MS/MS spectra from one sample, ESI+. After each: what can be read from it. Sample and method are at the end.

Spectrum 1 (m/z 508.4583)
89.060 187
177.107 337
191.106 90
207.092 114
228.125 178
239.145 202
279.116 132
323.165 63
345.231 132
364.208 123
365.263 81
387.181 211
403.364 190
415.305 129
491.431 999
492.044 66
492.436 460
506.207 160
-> The ion is C28H62NO6+. This scan alone may not settle the call. Elutes at 503 s.

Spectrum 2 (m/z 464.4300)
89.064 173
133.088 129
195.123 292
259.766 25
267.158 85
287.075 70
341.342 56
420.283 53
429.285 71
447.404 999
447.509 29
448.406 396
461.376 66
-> Ion C26H58NO5+, likely [M+NH4]+ of C26H54O5; structure open. This scan alone may not settle the call. Confidence 0.71. Elutes at 504 s.
Annotated peaks: 447.404 C26H55O5+ (NH3 lost); 195.123 C8H19O5+
Ranked candidates for C26H54O5 [M+NH4]+: 0.31 2-[2-[2-(2-octadecoxyethoxy)ethoxy]ethoxy]ethanol, CCCCCCCCCCCCCCCCCCOCCOCCOCCOCCO; 0.69 none of these

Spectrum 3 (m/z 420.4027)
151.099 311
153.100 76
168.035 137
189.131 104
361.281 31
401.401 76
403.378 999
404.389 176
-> Best ion formula, uncertain: C24H54NO4+. This scan alone may not settle the call. Confidence 0.80. Elutes at 505 s.
Annotated peaks: 403.378 C24H51O4+ (NH3 lost)
Ranked candidates for C24H50O4 [M+NH4]+: 0.27 2-[2-(2-octadecoxyethoxy)ethoxy]ethanol, CCCCCCCCCCCCCCCCCCOCCOCCOCCO; 0.73 none of these

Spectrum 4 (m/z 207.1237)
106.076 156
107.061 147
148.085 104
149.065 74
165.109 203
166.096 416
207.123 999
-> The ion is C10H15N4O+. This scan alone may not settle the call. Elutes at 512 s.

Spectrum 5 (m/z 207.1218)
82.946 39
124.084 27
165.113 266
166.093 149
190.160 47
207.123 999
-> Best ion formula, uncertain: C8H16N4NaO+. Another ion of the same compound would help confirm this. Confidence 0.85. Elutes at 513 s.
Annotated peaks: 207.123 C8H16N4NaO+ precursor; 165.113 C8H13N4+ (H3NaO lost); 124.084 C4H11N3Na+ (C4H5NO lost)

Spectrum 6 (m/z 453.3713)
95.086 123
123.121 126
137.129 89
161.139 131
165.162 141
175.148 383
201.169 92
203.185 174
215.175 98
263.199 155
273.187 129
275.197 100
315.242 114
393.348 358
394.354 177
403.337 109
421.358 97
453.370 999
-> Best ion formula, uncertain: C31H49O2+. Elutes at 527 s.

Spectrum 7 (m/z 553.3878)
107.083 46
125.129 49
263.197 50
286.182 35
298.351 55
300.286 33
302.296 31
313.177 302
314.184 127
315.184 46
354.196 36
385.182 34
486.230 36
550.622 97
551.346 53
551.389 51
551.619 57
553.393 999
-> The ion is C30H58NaO5S+. Another ion of the same compound would help confirm this. Elutes at 535 s.

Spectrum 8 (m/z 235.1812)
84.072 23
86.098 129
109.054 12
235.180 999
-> The ion is C14H23N2O+. This scan alone may not settle the call. Elutes at 544 s.

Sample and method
Sample origin: Homo sapiens
Acquired on: maXis
Preparation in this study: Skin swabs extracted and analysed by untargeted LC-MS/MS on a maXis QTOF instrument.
Material: skin swab
Clinical group: psoriasis
Study: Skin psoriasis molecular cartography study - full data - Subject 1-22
